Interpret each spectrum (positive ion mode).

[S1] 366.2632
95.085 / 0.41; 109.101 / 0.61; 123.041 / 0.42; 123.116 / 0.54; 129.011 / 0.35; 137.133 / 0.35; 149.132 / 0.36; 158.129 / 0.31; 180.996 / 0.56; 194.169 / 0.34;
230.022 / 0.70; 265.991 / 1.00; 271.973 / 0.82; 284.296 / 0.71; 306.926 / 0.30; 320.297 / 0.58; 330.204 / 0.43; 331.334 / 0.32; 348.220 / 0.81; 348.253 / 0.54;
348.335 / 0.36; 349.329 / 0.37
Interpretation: Best ion formula, uncertain: C21H36NO4+. It comes off at 29.8 min.

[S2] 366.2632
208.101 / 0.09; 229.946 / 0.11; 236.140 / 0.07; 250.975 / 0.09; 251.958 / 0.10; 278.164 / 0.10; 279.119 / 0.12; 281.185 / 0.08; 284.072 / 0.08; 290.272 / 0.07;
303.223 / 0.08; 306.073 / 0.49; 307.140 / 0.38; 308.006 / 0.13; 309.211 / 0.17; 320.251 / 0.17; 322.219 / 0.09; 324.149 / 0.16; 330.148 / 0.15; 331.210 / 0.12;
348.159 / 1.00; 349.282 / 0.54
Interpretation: Best ion formula, uncertain: C21H36NO4+. This scan alone may not settle the call. Some main peaks are unassigned, so the spectrum may be mixed. It comes off at 29.9 min.

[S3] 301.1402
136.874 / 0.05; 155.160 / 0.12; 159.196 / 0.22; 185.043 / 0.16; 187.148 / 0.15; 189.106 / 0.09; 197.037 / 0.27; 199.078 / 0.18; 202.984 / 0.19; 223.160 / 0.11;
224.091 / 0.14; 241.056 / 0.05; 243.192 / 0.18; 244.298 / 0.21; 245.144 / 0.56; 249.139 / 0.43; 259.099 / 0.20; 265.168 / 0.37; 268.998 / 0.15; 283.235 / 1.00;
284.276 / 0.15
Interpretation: Best ion formula, uncertain: C16H22NaO4+. This scan alone may not settle the call. It comes off at 29.9 min.

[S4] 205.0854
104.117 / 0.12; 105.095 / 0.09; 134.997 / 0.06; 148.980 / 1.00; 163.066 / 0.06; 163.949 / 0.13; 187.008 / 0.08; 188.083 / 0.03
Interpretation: Ion formula C12H13O3+; adduct and structure open. This scan alone may not settle the call. Some main peaks are unassigned, so the spectrum may be mixed. It comes off at 29.9 min.

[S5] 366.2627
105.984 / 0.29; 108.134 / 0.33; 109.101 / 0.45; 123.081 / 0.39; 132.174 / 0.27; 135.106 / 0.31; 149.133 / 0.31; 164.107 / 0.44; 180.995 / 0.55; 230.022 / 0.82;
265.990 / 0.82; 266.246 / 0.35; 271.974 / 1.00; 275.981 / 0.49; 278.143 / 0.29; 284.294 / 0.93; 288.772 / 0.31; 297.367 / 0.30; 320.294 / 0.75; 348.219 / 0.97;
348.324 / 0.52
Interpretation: Best ion formula, uncertain: C21H36NO4+. This scan alone may not settle the call. It comes off at 30.1 min.

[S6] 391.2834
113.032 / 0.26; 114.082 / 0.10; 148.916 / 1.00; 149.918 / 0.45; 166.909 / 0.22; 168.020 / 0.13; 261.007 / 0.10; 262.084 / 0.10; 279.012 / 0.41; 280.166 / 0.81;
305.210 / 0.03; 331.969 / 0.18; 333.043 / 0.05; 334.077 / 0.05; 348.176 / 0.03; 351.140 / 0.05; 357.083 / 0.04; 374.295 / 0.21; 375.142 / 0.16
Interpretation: Ion formula C24H39O4+; adduct and structure open. This scan alone may not settle the call. Some main peaks are unassigned, so the spectrum may be mixed. It comes off at 30.2 min.

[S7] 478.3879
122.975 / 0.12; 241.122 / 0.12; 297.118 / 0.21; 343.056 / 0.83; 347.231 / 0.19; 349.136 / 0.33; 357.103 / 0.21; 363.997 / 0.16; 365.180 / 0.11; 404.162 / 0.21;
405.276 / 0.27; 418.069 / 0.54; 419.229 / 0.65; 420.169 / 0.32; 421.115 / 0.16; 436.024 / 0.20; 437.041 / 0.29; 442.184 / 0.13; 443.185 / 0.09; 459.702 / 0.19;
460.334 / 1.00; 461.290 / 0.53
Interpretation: Best ion formula, uncertain: C29H52NO4+. Some main peaks are unassigned, so the spectrum may be mixed. It comes off at 30.3 min.

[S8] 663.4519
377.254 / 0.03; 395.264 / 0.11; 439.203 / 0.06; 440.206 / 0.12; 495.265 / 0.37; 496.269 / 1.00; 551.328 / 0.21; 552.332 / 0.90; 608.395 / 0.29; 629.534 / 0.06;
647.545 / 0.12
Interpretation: Likely Tris(2,4-di-tert-butylphenyl)phosphate, CC(C)(C)c1ccc(OP(=O)(Oc2ccc(C(C)(C)C)cc2C(C)(C)C)Oc2ccc(C(C)(C)C)cc2C(C)(C)C)c(C(C)(C)C)c1 (C42H63O4P, [M+H]+). It comes off at 30.3 min.

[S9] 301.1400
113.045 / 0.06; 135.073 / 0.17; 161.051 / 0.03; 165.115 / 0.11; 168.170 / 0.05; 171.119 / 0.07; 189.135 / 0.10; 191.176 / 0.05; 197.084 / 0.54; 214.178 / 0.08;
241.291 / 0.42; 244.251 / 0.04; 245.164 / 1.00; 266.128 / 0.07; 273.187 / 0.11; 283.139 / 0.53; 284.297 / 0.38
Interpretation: Best ion formula, uncertain: C16H22NaO4+. This scan alone may not settle the call. Some main peaks are unassigned, so the spectrum may be mixed. It comes off at 30.3 min.

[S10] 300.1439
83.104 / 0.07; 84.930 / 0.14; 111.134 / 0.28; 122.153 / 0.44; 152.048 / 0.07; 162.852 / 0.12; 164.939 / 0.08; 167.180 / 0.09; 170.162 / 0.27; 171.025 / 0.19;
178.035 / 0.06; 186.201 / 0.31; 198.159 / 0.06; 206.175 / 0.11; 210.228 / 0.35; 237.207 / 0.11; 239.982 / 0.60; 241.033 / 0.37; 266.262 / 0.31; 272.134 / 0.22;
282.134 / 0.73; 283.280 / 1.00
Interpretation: Losses from the precursor: H2O to 282.134. It comes off at 30.4 min.

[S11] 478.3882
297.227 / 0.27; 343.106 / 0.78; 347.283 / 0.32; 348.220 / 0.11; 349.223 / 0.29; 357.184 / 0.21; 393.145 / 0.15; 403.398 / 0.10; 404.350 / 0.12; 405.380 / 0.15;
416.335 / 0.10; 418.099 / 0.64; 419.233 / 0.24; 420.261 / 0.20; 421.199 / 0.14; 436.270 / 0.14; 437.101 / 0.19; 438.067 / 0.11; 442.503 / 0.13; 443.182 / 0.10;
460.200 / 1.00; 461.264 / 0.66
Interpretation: Best ion formula, uncertain: C29H52NO4+. This scan alone may not settle the call. Some main peaks are unassigned, so the spectrum may be mixed. It comes off at 30.5 min.

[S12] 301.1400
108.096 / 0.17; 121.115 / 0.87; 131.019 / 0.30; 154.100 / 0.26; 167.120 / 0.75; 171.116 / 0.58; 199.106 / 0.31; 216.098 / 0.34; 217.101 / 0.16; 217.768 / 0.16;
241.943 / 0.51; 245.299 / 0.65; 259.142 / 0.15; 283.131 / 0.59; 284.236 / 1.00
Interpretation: Best ion formula, uncertain: C16H22NaO4+. This scan alone may not settle the call. It comes off at 30.5 min.

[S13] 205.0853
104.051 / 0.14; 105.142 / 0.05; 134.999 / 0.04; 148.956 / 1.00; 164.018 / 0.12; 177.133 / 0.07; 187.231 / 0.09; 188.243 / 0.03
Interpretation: Best ion formula, uncertain: C12H13O3+. This scan alone may not settle the call. Some main peaks are unassigned, so the spectrum may be mixed. It comes off at 30.5 min.

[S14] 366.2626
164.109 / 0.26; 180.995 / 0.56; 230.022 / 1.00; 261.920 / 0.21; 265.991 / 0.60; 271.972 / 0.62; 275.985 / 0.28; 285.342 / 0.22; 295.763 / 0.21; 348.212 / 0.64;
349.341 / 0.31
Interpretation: Best ion formula, uncertain: C21H36NO4+. This scan alone may not settle the call. It comes off at 30.7 min.

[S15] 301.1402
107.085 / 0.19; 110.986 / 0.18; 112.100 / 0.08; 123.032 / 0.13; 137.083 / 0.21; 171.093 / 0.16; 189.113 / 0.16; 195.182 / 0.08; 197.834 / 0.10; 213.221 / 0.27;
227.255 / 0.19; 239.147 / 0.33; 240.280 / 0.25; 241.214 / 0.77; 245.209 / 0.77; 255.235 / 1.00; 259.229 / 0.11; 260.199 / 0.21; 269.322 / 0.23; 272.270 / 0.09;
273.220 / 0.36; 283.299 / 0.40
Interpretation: Best ion formula, uncertain: C16H22NaO4+. This scan alone may not settle the call. Some main peaks are unassigned, so the spectrum may be mixed. It comes off at 30.7 min.

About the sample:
Instrument: LTQ Velos ETD
Method: LC-MS/MS lipidomics positive mode
Run type: blank
Dataset: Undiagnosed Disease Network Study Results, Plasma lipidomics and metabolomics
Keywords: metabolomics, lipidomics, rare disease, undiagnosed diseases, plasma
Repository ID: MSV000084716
